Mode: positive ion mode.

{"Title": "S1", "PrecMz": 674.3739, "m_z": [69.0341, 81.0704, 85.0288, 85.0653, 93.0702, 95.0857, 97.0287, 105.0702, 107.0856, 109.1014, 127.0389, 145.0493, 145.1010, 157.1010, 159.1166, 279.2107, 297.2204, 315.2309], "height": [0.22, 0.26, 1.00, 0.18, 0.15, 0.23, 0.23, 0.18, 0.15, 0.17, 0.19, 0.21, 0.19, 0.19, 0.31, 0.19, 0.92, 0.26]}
Tentatively CC(=O)C1CCC2(O)C3CC=C4CC(OC5OC(CO)C(OC6OC(CO)C(O)C(O)C6O)C(O)C5O)CCC4(C)C3CCC12C or a related isomer (C33H52O13, [M+NH4]+). Likely class: Steroids and steroid derivatives. CE 27.5.
Peak assignments: 279.2107 C21H27+; 159.1166 C12H15+; 157.1010 C12H13+; 145.1010 C11H13+; 145.0493 C6H9O4+; 127.0389 C6H7O3+; 109.1014 C8H13+; 107.0856 C8H11+; 105.0702 C8H9+; 97.0287 C5H5O2+; 95.0857 C7H11+; 93.0702 C7H9+; 85.0653 C5H9O+; 85.0288 C4H5O2+; 81.0704 C6H9+; 69.0341 C4H5O+

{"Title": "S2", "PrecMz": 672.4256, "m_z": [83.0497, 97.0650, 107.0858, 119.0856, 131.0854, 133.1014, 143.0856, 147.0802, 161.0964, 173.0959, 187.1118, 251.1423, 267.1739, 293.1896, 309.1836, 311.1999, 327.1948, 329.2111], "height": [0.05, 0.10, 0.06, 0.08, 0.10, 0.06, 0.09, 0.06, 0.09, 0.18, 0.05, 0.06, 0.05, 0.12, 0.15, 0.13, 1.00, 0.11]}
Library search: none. Formula candidates: C42H58NO6+ (score 0.55, explains 90%). Assuming C42H58NO6+: assigned ions: 329.2111 C21H29O3+, 327.1948 C21H27O3+, 311.1999 C21H27O2+, 293.1896 C21H25O+, 267.1739 C19H23O+, 251.1423 C18H19O+, 187.1118 C13H15O+, 173.0959 C12H13O+, 161.0964 C11H13O+, 147.0802 C10H11O+, 143.0856 C11H11+, 133.1014 C10H13+, 131.0854 C10H11+, 119.0856 C9H11+, 107.0858 C8H11+, 97.0650 C6H9O+, 83.0497 C5H7O+. CE 27.5.

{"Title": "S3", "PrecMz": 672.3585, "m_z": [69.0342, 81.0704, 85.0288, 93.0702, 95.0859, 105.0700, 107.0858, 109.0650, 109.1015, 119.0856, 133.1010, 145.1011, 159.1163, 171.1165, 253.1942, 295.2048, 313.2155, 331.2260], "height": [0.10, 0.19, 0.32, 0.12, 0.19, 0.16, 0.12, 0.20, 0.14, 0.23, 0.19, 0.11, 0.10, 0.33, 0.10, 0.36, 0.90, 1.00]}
C33H54NO13+; most likely C33H50O13 as [M+NH4]+. No structure assigned. CE 27.5.
Peak assignments: 331.2260 C21H31O3+; 313.2155 C21H29O2+; 171.1165 C13H15+; 159.1163 C12H15+; 145.1011 C11H13+; 133.1010 C10H13+; 119.0856 C9H11+; 109.1015 C8H13+; 109.0650 C7H9O+; 107.0858 C8H11+; 105.0700 C8H9+; 95.0859 C7H11+; 93.0702 C7H9+; 85.0288 C4H5O2+; 81.0704 C6H9+; 69.0342 C4H5O+

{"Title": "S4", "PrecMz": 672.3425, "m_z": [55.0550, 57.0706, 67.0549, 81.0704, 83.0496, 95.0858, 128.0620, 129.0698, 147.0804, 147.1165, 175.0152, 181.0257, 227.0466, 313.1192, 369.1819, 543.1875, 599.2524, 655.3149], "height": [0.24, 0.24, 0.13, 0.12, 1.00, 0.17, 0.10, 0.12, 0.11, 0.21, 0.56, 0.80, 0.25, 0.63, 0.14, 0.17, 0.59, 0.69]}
C33H56NO9P2+; most likely C33H52O9P2 as [M+NH4]+. No structure assigned. CE 27.5.
Peak assignments: 655.3149 C33H53O9P2+ (NH3 lost); 599.2524 C29H45O9P2+ (C4H11N lost); 369.1819 C19H30O5P+; 313.1192 C15H22O5P+; 227.0466 C10H12O4P+; 181.0257 C5H10O5P+; 175.0152 C6H8O4P+; 147.1165 C11H15+; 147.0804 C10H11O+; 129.0698 C10H9+; 95.0858 C7H11+; 83.0496 C5H7O+; 81.0704 C6H9+; 67.0549 C5H7+; 57.0706 C4H9+; 55.0550 C4H7+
Candidates for C33H52O9P2 [M+NH4]+, with the chance of each: CC(C)(C)c1ccc(OP(=O)(O)OCC2(CO)COP(=O)(Oc3ccc(C(C)(C)C)cc3C(C)(C)C)OC2)c(C(C)(C)C)c1 (in silico): 0.13; something else: 0.87

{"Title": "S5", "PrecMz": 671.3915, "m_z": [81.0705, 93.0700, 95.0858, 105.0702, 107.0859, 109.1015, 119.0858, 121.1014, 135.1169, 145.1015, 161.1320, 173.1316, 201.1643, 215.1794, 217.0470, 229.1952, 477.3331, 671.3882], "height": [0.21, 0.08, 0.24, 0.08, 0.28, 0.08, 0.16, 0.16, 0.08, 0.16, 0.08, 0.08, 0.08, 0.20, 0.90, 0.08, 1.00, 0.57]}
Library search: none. Formula candidates: C35H60O10P+ (score 0.42, explains 93%); C40H56NaO7+ (score 0.08, explains 93%). Low-mass fragments fit 145.1015 C11H13+, 135.1169 C10H15+, 121.1014 C9H13+, 119.0858 C9H11+, 109.1015 C8H13+, 107.0859 C8H11+, 105.0702 C8H9+, 95.0858 C7H11+, 93.0700 C7H9+, 81.0705 C6H9+. CE 27.5.

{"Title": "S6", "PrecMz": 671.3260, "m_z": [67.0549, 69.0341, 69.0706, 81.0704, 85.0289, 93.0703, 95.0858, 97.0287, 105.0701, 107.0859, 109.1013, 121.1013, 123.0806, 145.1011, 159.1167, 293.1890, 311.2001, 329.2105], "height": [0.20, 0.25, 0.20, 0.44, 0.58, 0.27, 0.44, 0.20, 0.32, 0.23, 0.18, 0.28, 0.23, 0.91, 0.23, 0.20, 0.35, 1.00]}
Tentative composition C33H51O14+. Likely class: Steroids and steroid derivatives. CE 27.5.
Peak assignments: 329.2105 C21H29O3+; 311.2001 C21H27O2+; 159.1167 C12H15+; 145.1011 C11H13+; 123.0806 C8H11O+; 121.1013 C9H13+; 109.1013 C8H13+; 107.0859 C8H11+; 105.0701 C8H9+; 97.0287 C5H5O2+; 95.0858 C7H11+; 93.0703 C7H9+; 85.0289 C4H5O2+; 81.0704 C6H9+; 69.0706 C5H9+; 69.0341 C4H5O+; 67.0549 C5H7+

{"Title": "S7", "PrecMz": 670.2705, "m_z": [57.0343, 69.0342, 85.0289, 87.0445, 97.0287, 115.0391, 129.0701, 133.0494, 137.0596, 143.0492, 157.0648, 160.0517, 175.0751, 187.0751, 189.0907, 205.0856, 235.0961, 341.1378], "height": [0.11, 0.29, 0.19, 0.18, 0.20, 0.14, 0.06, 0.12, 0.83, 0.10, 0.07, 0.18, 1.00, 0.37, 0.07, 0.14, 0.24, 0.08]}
Tentatively COc1cc(C2OCC3C(c4ccc(OC5OC(COC6OCC(O)(CO)C6O)C(O)C(O)C5O)c(OC)c4)OCC23)ccc1O or a related isomer (C31H40O15, [M+NH4]+). Likely class: Lignan glycosides. CE 27.5.
Peak assignments: 341.1378 C20H21O5+; 235.0961 C13H15O4+; 205.0856 C12H13O3+; 189.0907 C12H13O2+; 187.0751 C12H11O2+; 175.0751 C11H11O2+; 160.0517 C10H8O2+•; 157.0648 C11H9O+; 143.0492 C10H7O+; 137.0596 C8H9O2+; 133.0494 C5H9O4+; 129.0701 C10H9+; 115.0391 C5H7O3+; 97.0287 C5H5O2+; 87.0445 C4H7O2+; 85.0289 C4H5O2+; 69.0342 C4H5O+; 57.0343 C3H5O+
Candidates for C31H40O15 [M+NH4]+, with the chance of each: COc1cc(C2OCC3C(c4ccc(OC5OCC(O)(CO)C5O)c(OC)c4)OCC23)ccc1OC1OC(CO)C(O)C(O)C1O: 0.24; COc1cc(C2OCC3C(c4ccc(OC5OC(COC6OCC(O)(CO)C6O)C(O)C(O)C5O)c(OC)c4)OCC23)ccc1O: 0.06; COc1cc(C2OCC3C(c4ccc(OC5OC(CO)C(O)C(O)C5OC5OCC(O)(CO)C5O)c(OC)c4)OCC23)ccc1O: 0.05; something else: 0.65

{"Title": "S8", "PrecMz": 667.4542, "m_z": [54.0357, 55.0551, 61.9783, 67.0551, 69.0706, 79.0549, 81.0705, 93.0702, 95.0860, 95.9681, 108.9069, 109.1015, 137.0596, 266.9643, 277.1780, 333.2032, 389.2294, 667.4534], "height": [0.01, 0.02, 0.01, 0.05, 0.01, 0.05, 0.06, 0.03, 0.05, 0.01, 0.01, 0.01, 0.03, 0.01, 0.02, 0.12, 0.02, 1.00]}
Tentative composition C39H64NaO7+. CE 27.5.
Peak assignments: 667.4534 C39H64NaO7+ precursor; 389.2294 C21H34NaO5+; 333.2032 C18H30NaO4+; 277.1780 C15H26NaO3+; 137.0596 C8H9O2+; 109.1015 C8H13+; 95.0860 C7H11+; 93.0702 C7H9+; 81.0705 C6H9+; 79.0549 C6H7+; 69.0706 C5H9+; 67.0551 C5H7+; 55.0551 C4H7+

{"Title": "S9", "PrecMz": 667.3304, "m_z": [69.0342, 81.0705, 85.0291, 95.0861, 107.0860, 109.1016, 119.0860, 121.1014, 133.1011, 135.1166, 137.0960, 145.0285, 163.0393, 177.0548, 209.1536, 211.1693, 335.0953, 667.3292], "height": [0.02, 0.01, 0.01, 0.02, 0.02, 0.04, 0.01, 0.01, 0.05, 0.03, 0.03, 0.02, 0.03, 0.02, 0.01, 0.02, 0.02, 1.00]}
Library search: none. No formula scored well. Low-mass fragments fit 137.0960 C9H13O+, 135.1166 C10H15+, 133.1011 C10H13+, 121.1014 C9H13+, 119.0860 C9H11+, 109.1016 C8H13+, 107.0860 C8H11+, 95.0861 C7H11+, 81.0705 C6H9+. CE 27.5.

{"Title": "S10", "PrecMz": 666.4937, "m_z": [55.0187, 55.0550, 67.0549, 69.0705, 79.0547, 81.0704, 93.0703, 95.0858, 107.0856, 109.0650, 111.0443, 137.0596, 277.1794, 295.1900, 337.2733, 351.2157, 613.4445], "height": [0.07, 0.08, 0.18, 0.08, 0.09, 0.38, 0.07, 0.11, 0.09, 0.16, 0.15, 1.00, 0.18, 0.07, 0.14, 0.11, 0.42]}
C38H68NO8+; most likely C38H64O8 as [M+NH4]+. No structure assigned. CE 27.5.
Peak assignments: 351.2157 C20H31O5+; 337.2733 C21H37O3+; 295.1900 C17H27O4+; 277.1794 C17H25O3+; 137.0596 C8H9O2+; 111.0443 C6H7O2+; 109.0650 C7H9O+; 107.0856 C8H11+; 95.0858 C7H11+; 93.0703 C7H9+; 81.0704 C6H9+; 79.0547 C6H7+; 69.0705 C5H9+; 67.0549 C5H7+; 55.0550 C4H7+; 55.0187 C3H3O+

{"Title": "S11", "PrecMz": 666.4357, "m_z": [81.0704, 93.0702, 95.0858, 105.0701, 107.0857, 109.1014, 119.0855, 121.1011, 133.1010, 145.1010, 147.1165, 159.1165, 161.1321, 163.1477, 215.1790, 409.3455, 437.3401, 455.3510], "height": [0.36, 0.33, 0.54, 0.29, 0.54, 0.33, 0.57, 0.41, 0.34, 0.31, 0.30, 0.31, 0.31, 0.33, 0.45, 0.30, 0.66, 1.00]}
Tentative composition C40H60NO7+. CE 27.5.
Peak assignments: 455.3510 C30H47O3+; 409.3455 C29H45O+; 215.1790 C16H23+; 163.1477 C12H19+; 161.1321 C12H17+; 159.1165 C12H15+; 147.1165 C11H15+; 145.1010 C11H13+; 133.1010 C10H13+; 121.1011 C9H13+; 119.0855 C9H11+; 109.1014 C8H13+; 107.0857 C8H11+; 105.0701 C8H9+; 95.0858 C7H11+; 93.0702 C7H9+; 81.0704 C6H9+

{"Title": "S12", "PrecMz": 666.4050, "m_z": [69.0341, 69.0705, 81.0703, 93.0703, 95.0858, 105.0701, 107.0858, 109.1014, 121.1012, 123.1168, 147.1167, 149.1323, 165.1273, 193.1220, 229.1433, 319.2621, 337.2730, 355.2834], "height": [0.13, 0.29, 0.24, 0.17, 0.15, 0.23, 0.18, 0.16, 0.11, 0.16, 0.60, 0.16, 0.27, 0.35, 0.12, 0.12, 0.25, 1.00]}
Tentative composition C32H60NO13+. CE 27.5.
Peak assignments: 355.2834 C21H39O4+; 337.2730 C21H37O3+; 229.1433 C12H21O4+; 193.1220 C12H17O2+; 165.1273 C11H17O+; 149.1323 C11H17+; 147.1167 C11H15+; 123.1168 C9H15+; 121.1012 C9H13+; 109.1014 C8H13+; 107.0858 C8H11+; 105.0701 C8H9+; 95.0858 C7H11+; 93.0703 C7H9+; 81.0703 C6H9+; 69.0705 C5H9+; 69.0341 C4H5O+

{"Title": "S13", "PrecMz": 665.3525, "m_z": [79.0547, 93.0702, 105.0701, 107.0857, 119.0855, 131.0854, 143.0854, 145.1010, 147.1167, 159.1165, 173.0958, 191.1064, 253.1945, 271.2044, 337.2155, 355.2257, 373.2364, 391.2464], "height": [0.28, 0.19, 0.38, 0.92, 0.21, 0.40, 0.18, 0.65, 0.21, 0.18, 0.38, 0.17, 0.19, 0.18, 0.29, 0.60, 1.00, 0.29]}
Tentative composition C35H53O12+. CE 27.5.
Peak assignments: 373.2364 C23H33O4+; 337.2155 C23H29O2+; 253.1945 C19H25+; 191.1064 C12H15O2+; 173.0958 C12H13O+; 159.1165 C12H15+; 147.1167 C11H15+; 145.1010 C11H13+; 143.0854 C11H11+; 131.0854 C10H11+; 119.0855 C9H11+; 107.0857 C8H11+; 105.0701 C8H9+; 93.0702 C7H9+; 79.0547 C6H7+

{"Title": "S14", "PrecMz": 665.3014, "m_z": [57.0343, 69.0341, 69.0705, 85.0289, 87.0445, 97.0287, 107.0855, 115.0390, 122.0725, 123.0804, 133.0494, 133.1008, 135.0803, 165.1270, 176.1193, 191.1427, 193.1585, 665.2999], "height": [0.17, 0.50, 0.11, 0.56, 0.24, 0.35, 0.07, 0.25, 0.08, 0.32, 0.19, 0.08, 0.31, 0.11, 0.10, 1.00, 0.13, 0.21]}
C30H49O16+; most likely C30H48O16 as [M+H]+. No structure assigned. CE 27.5.
Peak assignments: 665.2999 C30H49O16+ precursor; 193.1585 C13H21O+; 191.1427 C13H19O+; 176.1193 C12H16O+•; 165.1270 C11H17O+; 135.0803 C9H11O+; 133.1008 C10H13+; 133.0494 C5H9O4+; 123.0804 C8H11O+; 115.0390 C5H7O3+; 107.0855 C8H11+; 97.0287 C5H5O2+; 87.0445 C4H7O2+; 85.0289 C4H5O2+; 69.0705 C5H9+; 69.0341 C4H5O+; 57.0343 C3H5O+

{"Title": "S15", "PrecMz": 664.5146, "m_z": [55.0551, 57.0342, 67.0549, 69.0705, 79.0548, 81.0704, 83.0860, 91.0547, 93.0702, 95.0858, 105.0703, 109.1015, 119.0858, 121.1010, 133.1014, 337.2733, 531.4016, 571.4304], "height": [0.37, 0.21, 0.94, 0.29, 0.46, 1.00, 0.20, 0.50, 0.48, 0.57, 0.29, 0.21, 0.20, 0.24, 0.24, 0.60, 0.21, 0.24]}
Tentative composition C39H70NO7+. CE 27.5.
Peak assignments: 337.2733 C21H37O3+; 133.1014 C10H13+; 121.1010 C9H13+; 119.0858 C9H11+; 109.1015 C8H13+; 105.0703 C8H9+; 95.0858 C7H11+; 93.0702 C7H9+; 91.0547 C7H7+; 83.0860 C6H11+; 81.0704 C6H9+; 79.0548 C6H7+; 69.0705 C5H9+; 67.0549 C5H7+; 57.0342 C3H5O+; 55.0551 C4H7+

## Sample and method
Species named by the depositors: Crataegus pinnatifida
Acquired on: Q Exactive
Project: Reference metabolome of Crataegus pinnatifida, several tissues, redundant spectra removed
